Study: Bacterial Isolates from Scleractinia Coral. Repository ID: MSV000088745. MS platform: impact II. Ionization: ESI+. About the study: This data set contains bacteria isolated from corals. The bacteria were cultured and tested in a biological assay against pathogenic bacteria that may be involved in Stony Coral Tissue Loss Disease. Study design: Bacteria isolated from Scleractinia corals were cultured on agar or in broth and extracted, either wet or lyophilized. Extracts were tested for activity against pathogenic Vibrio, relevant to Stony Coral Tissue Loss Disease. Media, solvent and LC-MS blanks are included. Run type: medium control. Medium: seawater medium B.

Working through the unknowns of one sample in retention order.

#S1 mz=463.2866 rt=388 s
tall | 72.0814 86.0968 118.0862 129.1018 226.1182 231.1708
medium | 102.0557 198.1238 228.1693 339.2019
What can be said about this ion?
By mass alone: 118.0862 C5H12NO2+, 102.0557 C4H8NO2+, 86.0968 C5H12N+, 72.0814 C4H10N+. Possible markers: 86.0968 (leucine or isoleucine immonium). No formula scored well. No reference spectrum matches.

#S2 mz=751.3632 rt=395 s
tall | 70.0656 [C4H8N+] 136.0756 [C8H10NO+] 166.0862 [C9H12NO2+] 169.1333 [C9H17N2O+] 197.1281 [C10H17N2O2+] 233.1279 [C13H17N2O2+] 261.1228 [C14H17N2O3+] 263.1384 [C14H19N2O3+] 326.1703 [C15H24N3O5+] 751.3635 [C38H51N6O10+ precursor]
Annotation?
Likely CC(C)C(NC(=O)C1CCCN1C(=O)C(N)Cc1ccc(O)cc1)C(=O)NC(CCC(=O)O)C(=O)N1CCCC1C(=O)NC(Cc1ccccc1)C(=O)O or a close isomer (C38H50N6O10, [M+H]+). Estimated probability 0.71.
Candidates for C38H50N6O10 [M+H]+, with the chance of each: CC(C)C(NC(=O)C1CCCN1C(=O)C(N)Cc1ccc(O)cc1)C(=O)NC(CCC(=O)O)C(=O)N1CCCC1C(=O)NC(Cc1ccccc1)C(=O)O 0.71; CC(C)C(NC(=O)C(N)Cc1ccc(O)cc1)C(=O)N1CCCC1C(=O)NC(CCC(=O)O)C(=O)N1CCCC1C(=O)NC(Cc1ccccc1)C(=O)O 0.04; not listed 0.25

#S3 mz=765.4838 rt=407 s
tall | 213.1599 [C11H21N2O2+] 244.1292 765.4852 [C37H65N8O9+ precursor]
medium | 70.0658 [C4H8N+] 86.0969 [C5H12N+] 147.0767 [C5H11N2O3+] 169.1339 [C9H17N2O+] 185.1646 [C10H21N2O+] 211.1440 [C11H19N2O2+] 310.2121 [C16H28N3O3+]
What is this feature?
Likely formula C37H64N8O9 ([M+H]+, ion C37H65N8O9+). Estimated probability 0.76.

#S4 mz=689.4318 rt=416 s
tall | 110.0715 [C5H8N3+] 223.1550 229.1544 [C11H21N2O3+] 251.1501 689.4328 [C34H57N8O7+ precursor]
medium | 70.0657 [C4H8N+] 178.1338 [C10H16N3+] 183.1491 [C10H19N2O+] 211.1438 [C11H19N2O2+] 230.1580
Annotation?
[M+H]+ of C34H56N8O7; a weak lead is CC(C)CC(NC(=O)C1CCCN1C(=O)C(CC(C)C)NC(=O)C1CCCN1C(=O)C(CC(C)C)NC(=O)C(N)Cc1cnc[nH]1)C(=O)O or something close to it. Estimated probability 0.51.
Candidates for C34H56N8O7 [M+H]+, with the chance of each: CC(C)CC(NC(=O)C1CCCN1C(=O)C(CC(C)C)NC(=O)C1CCCN1C(=O)C(CC(C)C)NC(=O)C(N)Cc1cnc[nH]1)C(=O)O 0.31; CC(C)CC(N)C(=O)NC(Cc1cnc[nH]1)C(=O)NC(CC(C)C)C(=O)N1CCCC1C(=O)NC(CC(C)C)C(=O)N1CCCC1C(=O)O 0.04; not listed 0.65

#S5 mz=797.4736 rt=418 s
tall | 226.1181 [C10H16N3O3+] 325.1860 339.2020 797.4733 [C37H65N8O11+ precursor]
medium | 70.0656 [C4H8N+] 101.0714 [C4H9N2O+] 169.1331 [C9H17N2O+] 197.1283 [C10H17N2O2+] 243.1345 468.2443
Identity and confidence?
Best ion formula, uncertain: C37H65N8O11+. Estimated probability 0.59.

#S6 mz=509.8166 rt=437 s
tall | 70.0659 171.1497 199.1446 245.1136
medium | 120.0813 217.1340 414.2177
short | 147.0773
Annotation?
By mass alone: 171.1497 C9H19N2O+, 120.0813 C8H10N+, 70.0659 C4H8N+. Possible markers: 120.0813 (phenylalanine immonium), 70.0659 (proline immonium). No formula scored well. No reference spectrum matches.

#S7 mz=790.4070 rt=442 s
tall | 70.0659 [C4H8N+] 155.0820 [C7H11N2O2+] 229.1547 [C11H21N2O3+] 261.1235 [C14H17N2O3+] 286.1763 383.2286 790.4116 [C41H56N7O9+ precursor]
medium | 120.0812 [C8H10N+] 233.1296 [C13H17N2O2+]
Which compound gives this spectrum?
Likely CCC(C)C(NC(=O)C1CCCN1C(=O)CNC(=O)C1CCCN1C(=O)C(Cc1ccccc1)NC(=O)C1CCCN1C(=O)C(N)Cc1ccc(O)cc1)C(=O)O or a close isomer (C41H55N7O9, [M+H]+). Estimated probability 0.73.
Candidates for C41H55N7O9 [M+H]+, with the chance of each: CCC(C)C(NC(=O)C1CCCN1C(=O)CNC(=O)C1CCCN1C(=O)C(Cc1ccccc1)NC(=O)C1CCCN1C(=O)C(N)Cc1ccc(O)cc1)C(=O)O 0.73; not listed 0.27

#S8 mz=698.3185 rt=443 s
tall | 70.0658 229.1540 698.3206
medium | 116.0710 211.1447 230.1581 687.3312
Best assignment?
By mass alone: 116.0710 C5H10NO2+, 70.0658 C4H8N+. Possible markers: 70.0658 (proline immonium). No formula scored well. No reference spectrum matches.

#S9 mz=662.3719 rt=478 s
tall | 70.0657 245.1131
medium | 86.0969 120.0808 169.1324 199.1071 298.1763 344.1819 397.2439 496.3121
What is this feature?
By mass alone: 120.0808 C8H10N+, 86.0969 C5H12N+, 70.0657 C4H8N+. Possible markers: 70.0657 (proline immonium). No formula scored well. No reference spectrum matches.

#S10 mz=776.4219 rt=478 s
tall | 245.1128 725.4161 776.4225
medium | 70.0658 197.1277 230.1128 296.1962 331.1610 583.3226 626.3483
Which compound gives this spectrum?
By mass alone: 70.0658 C4H8N+. No formula scored well. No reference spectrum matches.

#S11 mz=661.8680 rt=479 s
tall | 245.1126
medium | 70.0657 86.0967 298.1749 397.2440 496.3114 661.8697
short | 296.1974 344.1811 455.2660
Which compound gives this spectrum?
By mass alone: 86.0967 C5H12N+, 70.0657 C4H8N+. Possible markers: 70.0657 (proline immonium). No formula scored well. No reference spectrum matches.

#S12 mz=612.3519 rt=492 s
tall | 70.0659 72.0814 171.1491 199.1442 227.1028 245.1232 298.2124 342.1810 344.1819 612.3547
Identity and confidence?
By mass alone: 72.0814 C4H10N+, 70.0659 C4H8N+. Possible markers: 70.0659 (proline immonium). No formula scored well. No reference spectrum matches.

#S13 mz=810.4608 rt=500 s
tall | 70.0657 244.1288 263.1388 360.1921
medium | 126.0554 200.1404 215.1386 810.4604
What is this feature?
By mass alone: 126.0554 C6H8NO2+, 70.0657 C4H8N+. Possible markers: 70.0657 (proline immonium). No formula scored well. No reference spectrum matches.

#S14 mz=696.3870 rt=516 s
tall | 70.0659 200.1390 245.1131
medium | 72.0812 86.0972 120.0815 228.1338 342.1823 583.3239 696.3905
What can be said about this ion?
By mass alone: 120.0815 C8H10N+, 86.0972 C5H12N+, 72.0812 C4H10N+, 70.0659 C4H8N+. Possible markers: 70.0659 (proline immonium). No formula scored well. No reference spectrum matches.

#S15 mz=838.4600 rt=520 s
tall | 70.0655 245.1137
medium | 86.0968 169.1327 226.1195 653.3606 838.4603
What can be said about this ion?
By mass alone: 86.0968 C5H12N+, 70.0655 C4H8N+. Possible markers: 70.0655 (proline immonium). No formula scored well. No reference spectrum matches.

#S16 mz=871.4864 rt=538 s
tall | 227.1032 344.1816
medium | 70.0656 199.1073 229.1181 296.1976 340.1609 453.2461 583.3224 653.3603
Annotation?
By mass alone: 70.0656 C4H8N+. No formula scored well. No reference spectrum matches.

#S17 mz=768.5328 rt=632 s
tall | 376.2599 [C21H34N3O3+] 393.2859 [C21H37N4O3+] 398.2422
Identity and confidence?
Best ion formula, uncertain: C42H70N7O6+. This ion alone may not settle the call. Estimated probability 0.60.

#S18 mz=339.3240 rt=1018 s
tall | 81.0704 [C6H9+] 83.0860 [C6H11+] 93.0703 [C7H9+] 95.0860 [C7H11+] 97.1017 [C7H13+] 107.0860 [C8H11+] 121.1014 [C9H13+] 135.1170 [C10H15+] 303.3041 [C22H39+ loss of 2 H2O] 321.3147 [C22H41O+ loss of H2O]
What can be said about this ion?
Best ion formula, uncertain: C22H43O2+. A better scan would help confirm this. Estimated probability 0.86.

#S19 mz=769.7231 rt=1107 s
tall | 349.3459 [C24H45O+] 367.3565 [C24H47O2+] 385.3683 [C24H49O3+]
medium | 85.1020 [C6H13+] 97.1018 [C7H13+] 125.0968 [C8H13O+] 139.1121 [C9H15O+] 153.1287 163.1483 [C12H19+] 181.1591 [C12H21O+]
Best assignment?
Best ion formula, uncertain: C48H97O6+. Estimated probability 0.51.
